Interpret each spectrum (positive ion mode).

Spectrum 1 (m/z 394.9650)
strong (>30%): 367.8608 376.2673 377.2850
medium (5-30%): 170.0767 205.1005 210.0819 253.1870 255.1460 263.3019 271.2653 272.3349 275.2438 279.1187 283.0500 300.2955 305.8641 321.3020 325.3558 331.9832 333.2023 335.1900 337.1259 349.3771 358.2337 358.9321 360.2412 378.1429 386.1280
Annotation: Reads as inorganic or metal-containing ion. A better scan would help confirm this. Retention 6 s.

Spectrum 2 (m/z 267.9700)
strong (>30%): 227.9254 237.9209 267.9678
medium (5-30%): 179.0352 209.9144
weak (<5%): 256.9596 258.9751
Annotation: Reads as inorganic or metal-containing ion. Retention 7 s.

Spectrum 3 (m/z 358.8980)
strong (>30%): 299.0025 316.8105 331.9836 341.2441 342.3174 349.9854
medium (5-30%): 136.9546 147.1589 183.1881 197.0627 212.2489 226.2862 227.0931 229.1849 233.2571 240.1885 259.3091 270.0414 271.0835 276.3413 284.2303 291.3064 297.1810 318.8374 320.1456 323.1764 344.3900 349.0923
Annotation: Reads as inorganic or metal-containing ion. A better scan would help confirm this. Retention 9 s.

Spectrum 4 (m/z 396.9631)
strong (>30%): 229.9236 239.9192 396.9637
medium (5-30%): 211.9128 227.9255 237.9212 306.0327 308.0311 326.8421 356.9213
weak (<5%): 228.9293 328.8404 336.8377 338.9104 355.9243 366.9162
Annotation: Reads as inorganic or metal-containing ion. Retention 17 s.

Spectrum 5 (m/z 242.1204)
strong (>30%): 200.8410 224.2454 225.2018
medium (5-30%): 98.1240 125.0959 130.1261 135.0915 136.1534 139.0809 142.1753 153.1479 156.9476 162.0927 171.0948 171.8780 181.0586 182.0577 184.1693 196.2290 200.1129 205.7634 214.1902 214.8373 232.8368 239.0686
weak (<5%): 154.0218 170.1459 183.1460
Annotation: By mass alone: 125.0959 C8H13O+. No formula scored well. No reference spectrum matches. Retention 22 s.

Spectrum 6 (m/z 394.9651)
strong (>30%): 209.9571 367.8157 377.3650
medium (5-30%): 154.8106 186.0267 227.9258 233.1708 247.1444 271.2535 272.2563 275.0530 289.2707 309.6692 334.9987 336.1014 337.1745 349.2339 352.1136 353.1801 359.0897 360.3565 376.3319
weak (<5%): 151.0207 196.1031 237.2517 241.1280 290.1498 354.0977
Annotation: Reads as inorganic or metal-containing ion. A better scan would help confirm this. Retention 28 s.

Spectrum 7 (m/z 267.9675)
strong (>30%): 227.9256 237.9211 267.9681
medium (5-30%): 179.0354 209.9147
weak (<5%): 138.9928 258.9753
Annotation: Reads as inorganic or metal-containing ion. Retention 33 s.

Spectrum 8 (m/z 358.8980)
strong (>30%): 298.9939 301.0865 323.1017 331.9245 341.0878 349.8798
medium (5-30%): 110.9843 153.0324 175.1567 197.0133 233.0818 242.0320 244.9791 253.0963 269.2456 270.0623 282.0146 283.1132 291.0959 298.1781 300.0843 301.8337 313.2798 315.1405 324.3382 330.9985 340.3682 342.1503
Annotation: Reads as inorganic or metal-containing ion. A better scan would help confirm this. Retention 35 s.

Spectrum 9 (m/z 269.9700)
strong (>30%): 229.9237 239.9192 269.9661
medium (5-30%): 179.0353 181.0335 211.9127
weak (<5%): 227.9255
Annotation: Reads as inorganic or metal-containing ion. Retention 35 s.

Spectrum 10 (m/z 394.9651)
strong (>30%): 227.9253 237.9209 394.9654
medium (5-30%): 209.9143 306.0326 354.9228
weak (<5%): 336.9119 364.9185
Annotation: Reads as inorganic or metal-containing ion. Retention 50 s.

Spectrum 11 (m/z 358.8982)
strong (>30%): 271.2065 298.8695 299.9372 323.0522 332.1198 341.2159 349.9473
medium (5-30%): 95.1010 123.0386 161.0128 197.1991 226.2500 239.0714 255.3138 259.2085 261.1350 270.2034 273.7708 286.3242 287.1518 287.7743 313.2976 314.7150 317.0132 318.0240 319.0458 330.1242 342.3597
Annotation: Reads as inorganic or metal-containing ion. A better scan would help confirm this. Retention 56 s.

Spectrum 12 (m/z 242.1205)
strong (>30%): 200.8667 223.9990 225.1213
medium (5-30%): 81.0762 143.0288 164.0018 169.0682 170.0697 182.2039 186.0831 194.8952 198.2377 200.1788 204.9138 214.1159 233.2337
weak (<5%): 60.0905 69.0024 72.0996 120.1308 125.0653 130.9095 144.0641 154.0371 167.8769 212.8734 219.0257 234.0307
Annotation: Ion formula probably C12H20NO2S+. A better scan would help confirm this. Some main peaks are unassigned, so the spectrum may be mixed. Retention 61 s.

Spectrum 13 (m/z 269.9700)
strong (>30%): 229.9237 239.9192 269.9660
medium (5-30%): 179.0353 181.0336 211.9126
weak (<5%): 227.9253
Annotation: Reads as inorganic or metal-containing ion. Retention 74 s.

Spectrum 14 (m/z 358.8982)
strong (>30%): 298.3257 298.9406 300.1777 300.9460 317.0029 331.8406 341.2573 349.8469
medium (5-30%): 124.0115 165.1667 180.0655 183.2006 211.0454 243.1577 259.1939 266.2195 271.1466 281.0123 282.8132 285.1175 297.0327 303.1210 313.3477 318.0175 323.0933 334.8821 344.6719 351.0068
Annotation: Reads as inorganic or metal-containing ion. A better scan would help confirm this. Retention 83 s.

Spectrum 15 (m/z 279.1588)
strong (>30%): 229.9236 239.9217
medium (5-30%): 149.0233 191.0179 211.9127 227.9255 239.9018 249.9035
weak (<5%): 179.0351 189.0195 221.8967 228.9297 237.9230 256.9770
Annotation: Ion formula probably C16H23O4+. Some main peaks are unassigned, so the spectrum may be mixed. Retention 91 s.

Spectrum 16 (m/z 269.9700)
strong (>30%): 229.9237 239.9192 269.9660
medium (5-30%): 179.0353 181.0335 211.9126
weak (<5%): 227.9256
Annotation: Reads as inorganic or metal-containing ion. Retention 95 s.

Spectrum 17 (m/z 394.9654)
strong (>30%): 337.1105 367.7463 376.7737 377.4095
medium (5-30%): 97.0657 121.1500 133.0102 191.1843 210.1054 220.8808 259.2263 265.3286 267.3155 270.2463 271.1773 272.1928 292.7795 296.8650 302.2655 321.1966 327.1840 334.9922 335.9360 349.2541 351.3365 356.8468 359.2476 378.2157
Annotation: Reads as inorganic or metal-containing ion. A better scan would help confirm this. Retention 97 s.

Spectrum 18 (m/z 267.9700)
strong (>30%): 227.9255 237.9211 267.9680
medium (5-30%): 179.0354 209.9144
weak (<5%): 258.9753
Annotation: Reads as inorganic or metal-containing ion. Retention 102 s.

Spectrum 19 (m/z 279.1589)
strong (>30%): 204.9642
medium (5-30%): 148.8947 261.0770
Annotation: Ion formula probably C16H23O4+. A better scan would help confirm this. Some main peaks are unassigned, so the spectrum may be mixed. Retention 111 s.

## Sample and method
Source: Homo sapiens
Instrument: LTQ Velos ETD
Clinical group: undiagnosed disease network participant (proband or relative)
Method: LC-MS/MS lipidomics positive mode
Material: blood plasma
Title: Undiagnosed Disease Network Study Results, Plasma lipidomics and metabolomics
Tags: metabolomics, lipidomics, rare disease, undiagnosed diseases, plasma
